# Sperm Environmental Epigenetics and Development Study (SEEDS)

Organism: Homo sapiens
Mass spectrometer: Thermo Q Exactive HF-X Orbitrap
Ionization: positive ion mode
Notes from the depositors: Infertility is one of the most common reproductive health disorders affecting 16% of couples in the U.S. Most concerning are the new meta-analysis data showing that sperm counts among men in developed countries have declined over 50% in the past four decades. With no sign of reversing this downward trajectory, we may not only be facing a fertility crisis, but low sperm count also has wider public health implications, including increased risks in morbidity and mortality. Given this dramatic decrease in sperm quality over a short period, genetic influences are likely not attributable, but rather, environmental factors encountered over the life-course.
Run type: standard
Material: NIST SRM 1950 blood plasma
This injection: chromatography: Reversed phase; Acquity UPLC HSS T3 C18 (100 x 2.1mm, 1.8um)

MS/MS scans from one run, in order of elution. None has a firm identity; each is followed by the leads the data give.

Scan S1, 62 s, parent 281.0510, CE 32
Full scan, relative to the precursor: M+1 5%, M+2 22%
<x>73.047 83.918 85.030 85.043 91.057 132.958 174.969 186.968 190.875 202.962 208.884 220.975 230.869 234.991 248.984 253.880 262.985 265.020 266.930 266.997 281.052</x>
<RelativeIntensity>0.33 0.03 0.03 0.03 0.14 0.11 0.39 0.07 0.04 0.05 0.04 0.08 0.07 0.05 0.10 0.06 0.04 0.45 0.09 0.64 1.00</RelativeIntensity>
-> Likely siloxane background ion. (p = 0.95)

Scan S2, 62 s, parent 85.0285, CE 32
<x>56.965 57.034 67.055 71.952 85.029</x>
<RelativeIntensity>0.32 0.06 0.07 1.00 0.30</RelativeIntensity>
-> The ion is C4H5O2+. This scan alone may not settle the call. The spectrum may be mixed.

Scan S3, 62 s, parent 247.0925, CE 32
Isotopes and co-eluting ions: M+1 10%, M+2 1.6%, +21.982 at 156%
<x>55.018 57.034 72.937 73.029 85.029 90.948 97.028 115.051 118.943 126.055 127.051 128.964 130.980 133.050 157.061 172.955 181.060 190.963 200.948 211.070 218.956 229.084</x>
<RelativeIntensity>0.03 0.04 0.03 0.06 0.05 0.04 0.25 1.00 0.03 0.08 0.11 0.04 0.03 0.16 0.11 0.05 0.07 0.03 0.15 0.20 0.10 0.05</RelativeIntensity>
<annotation>"" "" "" "C3H5O2+" "C4H5O2+" "" "C5H5O2+" "C4H7N2O2+ from *N1CCC(=O)NC1=O" "" "C6H8NO2+" "C5H7N2O2+" "" "" "C5H9O4+ from *C1OC(CO)C(O)C1O" "C6H9N2O3+ (C3H6O3 lost)" "" "C8H9N2O3+ (CH6O3 lost)" "" "" "" "" ""</annotation>
-> [M+H]+ of C9H14N2O6, probably 5,6-Dihydrouridine, O=C1CCN(C2OC(CO)C(O)C2O)C(=O)N1. Class: Organooxygen compounds. (p = 0.70).
Possible structures for C9H14N2O6 [M+H]+ (probability): 5,6-Dihydrouridine, O=C1CCN(C2OC(CO)C(O)C2O)C(=O)N1: 0.70 | not listed: 0.30

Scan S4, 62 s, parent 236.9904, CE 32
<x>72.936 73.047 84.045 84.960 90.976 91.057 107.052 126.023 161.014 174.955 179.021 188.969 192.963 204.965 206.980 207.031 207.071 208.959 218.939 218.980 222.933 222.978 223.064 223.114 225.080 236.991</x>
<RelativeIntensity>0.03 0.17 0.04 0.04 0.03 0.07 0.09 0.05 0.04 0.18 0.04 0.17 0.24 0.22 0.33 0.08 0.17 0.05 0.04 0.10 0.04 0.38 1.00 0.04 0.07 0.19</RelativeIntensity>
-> Likely inorganic or metal-containing ion. (p = 0.80) The spectrum may be mixed.

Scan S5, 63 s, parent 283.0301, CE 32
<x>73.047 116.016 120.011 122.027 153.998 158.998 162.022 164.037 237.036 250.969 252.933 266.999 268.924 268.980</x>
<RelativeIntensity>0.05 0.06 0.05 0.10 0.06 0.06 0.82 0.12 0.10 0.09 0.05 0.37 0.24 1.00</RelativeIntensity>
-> Likely inorganic or metal-containing ion. This scan alone may not settle the call. (p = 0.78) The spectrum may be mixed.

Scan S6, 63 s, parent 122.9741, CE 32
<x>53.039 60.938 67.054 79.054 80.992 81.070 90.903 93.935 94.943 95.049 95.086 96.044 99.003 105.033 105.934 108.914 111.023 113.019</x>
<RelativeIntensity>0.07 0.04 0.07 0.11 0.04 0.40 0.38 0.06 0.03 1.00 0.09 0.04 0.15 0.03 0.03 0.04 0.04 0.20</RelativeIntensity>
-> Not annotated. The spectrum may be mixed.

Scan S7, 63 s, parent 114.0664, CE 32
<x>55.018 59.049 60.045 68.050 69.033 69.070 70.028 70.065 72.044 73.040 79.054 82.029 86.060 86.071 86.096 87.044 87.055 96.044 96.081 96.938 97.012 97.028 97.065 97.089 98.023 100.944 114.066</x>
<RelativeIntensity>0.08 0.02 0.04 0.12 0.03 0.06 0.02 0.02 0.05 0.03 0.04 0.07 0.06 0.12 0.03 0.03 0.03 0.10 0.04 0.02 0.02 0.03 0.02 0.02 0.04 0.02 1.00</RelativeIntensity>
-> C4H8N3O+; most likely C4H7N3O as [M+H]+. No structure assigned. The spectrum may be mixed.

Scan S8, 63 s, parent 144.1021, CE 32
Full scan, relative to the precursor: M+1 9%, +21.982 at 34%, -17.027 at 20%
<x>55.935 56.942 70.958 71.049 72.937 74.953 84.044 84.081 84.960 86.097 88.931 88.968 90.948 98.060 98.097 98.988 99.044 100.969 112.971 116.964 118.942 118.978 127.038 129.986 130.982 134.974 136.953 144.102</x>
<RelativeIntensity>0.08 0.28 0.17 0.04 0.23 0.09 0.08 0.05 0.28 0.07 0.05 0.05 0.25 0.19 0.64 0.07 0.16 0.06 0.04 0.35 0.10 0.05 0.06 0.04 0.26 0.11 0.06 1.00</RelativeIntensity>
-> The ion is C7H14NO2+.

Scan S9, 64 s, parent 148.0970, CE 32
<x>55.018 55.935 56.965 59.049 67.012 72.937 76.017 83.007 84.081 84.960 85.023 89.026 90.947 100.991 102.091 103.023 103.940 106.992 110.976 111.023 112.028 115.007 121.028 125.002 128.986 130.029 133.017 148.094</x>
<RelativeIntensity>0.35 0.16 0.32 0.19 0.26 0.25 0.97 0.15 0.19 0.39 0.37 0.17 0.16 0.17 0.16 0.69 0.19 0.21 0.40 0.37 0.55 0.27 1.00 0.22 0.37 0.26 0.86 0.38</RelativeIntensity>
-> Ion formula probably C6H14NO3+. Some main peaks are unassigned, so the spectrum may be mixed. The spectrum may be mixed.

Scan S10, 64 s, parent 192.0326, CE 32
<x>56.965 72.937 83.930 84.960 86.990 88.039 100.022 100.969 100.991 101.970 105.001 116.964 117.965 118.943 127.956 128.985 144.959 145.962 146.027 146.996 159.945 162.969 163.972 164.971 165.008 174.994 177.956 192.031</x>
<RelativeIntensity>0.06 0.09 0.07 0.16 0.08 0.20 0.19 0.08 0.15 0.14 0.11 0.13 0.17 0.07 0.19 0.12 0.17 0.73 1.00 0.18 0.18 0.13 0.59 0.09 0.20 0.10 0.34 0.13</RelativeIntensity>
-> C6H10NO4S+; most likely C6H9NO4S as [M+H]+. No structure assigned. Some main peaks are unassigned, so the spectrum may be mixed. The spectrum may be mixed.

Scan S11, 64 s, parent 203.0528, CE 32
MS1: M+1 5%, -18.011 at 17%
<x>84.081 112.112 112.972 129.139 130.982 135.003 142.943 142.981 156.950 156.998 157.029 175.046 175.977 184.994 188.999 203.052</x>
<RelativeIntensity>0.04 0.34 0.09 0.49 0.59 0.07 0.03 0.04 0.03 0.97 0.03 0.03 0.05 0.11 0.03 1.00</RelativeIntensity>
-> Ion formula probably C6H12NaO6+. This scan alone may not settle the call. Some main peaks are unassigned, so the spectrum may be mixed.

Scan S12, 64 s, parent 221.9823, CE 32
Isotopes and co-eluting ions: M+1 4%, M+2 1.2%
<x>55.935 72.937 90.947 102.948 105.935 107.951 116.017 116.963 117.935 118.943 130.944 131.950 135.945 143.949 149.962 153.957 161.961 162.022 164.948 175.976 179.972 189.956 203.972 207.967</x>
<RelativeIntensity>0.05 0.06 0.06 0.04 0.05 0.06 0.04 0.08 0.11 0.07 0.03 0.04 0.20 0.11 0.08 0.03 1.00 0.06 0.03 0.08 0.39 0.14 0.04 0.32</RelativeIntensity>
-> Likely inorganic or metal-containing ion. (p = 0.80)

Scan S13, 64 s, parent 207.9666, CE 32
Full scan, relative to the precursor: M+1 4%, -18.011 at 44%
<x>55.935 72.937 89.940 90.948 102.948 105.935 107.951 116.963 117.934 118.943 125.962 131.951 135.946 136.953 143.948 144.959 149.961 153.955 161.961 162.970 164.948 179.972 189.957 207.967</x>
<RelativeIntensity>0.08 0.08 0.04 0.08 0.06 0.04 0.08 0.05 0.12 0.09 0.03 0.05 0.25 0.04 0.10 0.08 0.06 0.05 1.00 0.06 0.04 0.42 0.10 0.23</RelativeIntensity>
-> Likely inorganic or metal-containing ion. (p = 0.80)

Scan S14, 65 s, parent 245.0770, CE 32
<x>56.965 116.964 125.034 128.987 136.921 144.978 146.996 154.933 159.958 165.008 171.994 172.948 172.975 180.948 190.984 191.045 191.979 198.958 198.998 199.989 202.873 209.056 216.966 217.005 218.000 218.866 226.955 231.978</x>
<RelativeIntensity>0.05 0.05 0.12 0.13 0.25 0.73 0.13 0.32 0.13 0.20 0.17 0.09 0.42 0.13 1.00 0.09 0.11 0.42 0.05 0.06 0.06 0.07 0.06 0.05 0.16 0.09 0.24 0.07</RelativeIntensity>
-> The ion is C9H13N2O6+. This scan alone may not settle the call. Some main peaks are unassigned, so the spectrum may be mixed. The spectrum may be mixed.

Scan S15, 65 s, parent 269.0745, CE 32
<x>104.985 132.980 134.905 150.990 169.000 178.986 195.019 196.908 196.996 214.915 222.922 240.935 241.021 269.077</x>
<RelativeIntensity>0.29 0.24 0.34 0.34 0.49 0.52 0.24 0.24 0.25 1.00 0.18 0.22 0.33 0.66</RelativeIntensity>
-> The ion is C9H14N2NaO6+. This ion alone may not settle the call. The spectrum may be mixed.

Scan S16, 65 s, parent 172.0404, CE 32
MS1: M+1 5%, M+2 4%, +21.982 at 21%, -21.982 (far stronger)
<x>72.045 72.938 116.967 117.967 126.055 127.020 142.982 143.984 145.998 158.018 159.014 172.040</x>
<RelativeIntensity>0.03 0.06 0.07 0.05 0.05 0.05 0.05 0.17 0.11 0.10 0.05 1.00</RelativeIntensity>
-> The ion is C5H11NNaO2S+. This ion alone may not settle the call.

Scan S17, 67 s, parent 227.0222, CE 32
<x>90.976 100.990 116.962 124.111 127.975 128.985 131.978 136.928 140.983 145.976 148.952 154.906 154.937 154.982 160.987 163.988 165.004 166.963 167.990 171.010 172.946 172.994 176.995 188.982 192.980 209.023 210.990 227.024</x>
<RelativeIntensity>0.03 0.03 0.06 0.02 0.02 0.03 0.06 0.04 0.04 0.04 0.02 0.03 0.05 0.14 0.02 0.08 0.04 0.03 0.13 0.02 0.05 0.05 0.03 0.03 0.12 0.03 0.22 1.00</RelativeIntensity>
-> Likely inorganic or metal-containing ion. (p = 0.80) The spectrum may be mixed.

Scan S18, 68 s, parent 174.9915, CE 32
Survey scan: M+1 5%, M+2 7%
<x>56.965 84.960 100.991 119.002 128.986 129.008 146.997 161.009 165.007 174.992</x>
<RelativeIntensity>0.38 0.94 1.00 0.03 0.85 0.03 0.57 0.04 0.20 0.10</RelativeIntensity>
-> Likely calcium adduct ion: CaC4H7O5+. (p = 0.92)

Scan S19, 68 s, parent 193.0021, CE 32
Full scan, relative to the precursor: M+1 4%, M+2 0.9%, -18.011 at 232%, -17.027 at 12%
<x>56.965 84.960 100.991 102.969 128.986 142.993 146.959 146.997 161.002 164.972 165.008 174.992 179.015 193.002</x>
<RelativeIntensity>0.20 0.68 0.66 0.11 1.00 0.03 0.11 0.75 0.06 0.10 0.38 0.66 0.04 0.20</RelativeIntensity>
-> Likely calcium adduct ion: CaC4H9O6+. (p = 0.97)
